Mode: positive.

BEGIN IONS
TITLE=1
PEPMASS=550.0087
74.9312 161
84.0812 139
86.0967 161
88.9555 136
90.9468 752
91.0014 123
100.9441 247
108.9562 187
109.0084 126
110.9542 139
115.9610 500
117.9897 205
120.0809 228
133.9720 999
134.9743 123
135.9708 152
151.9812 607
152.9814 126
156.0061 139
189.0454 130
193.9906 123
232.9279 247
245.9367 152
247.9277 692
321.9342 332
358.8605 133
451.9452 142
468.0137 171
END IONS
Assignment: No confident formula. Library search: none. Observed at 6.5 min.

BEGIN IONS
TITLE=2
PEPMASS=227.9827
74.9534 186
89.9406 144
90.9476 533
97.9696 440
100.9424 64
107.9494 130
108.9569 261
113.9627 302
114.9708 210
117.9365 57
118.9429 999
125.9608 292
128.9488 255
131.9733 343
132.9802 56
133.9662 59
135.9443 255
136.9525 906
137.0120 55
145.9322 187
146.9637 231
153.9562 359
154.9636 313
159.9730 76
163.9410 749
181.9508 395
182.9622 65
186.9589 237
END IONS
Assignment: Likely inorganic or metal-containing ion. Observed at 6.7 min.

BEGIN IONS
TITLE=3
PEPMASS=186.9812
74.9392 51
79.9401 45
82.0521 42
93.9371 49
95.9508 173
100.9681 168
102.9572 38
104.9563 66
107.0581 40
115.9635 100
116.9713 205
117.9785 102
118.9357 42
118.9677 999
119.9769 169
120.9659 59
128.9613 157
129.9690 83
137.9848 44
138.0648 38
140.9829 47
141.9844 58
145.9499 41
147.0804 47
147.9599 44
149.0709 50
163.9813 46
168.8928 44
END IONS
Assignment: Candidate ion formulas, none certain: C5H3N2O4S+ (score 0.09, explains 38%). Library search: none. Observed at 6.1 min.

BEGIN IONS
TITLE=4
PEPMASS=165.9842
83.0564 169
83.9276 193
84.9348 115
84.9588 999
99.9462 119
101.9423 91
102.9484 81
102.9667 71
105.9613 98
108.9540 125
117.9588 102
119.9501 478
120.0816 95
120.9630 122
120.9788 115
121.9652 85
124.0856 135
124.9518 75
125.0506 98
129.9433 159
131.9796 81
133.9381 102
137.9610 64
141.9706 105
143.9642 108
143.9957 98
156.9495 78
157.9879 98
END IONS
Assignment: Mass differences fit CH3NO to 120.9630. No confident formula. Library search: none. Observed at 6.5 min.

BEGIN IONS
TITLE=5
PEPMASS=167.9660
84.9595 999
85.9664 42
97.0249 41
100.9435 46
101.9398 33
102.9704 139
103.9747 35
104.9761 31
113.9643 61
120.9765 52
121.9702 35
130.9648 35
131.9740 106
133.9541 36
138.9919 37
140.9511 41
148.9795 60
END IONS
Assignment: Likely inorganic or metal-containing ion. A better scan would help confirm this. Observed at 6.8 min.

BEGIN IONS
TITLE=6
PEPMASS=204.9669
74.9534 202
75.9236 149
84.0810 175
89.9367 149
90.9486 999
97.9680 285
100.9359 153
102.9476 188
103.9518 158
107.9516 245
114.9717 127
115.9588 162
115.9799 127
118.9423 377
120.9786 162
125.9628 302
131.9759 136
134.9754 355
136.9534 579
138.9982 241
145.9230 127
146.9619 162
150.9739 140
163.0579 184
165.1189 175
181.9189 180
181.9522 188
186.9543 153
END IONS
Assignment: Mass differences fit C5H7NO3 to 75.9236. No confident formula. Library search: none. Observed at 6.7 min.

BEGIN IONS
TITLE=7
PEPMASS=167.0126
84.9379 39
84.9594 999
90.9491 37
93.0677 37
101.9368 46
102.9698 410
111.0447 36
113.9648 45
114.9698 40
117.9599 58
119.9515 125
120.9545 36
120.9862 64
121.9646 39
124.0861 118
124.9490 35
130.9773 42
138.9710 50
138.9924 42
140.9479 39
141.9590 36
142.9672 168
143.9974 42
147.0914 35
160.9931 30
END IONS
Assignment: Likely inorganic or metal-containing ion. A better scan would help confirm this. Observed at 6.5 min.

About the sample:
Listed for the study as a whole: Mus musculus, Trypanosoma cruzi
Acquired on: maXis
Study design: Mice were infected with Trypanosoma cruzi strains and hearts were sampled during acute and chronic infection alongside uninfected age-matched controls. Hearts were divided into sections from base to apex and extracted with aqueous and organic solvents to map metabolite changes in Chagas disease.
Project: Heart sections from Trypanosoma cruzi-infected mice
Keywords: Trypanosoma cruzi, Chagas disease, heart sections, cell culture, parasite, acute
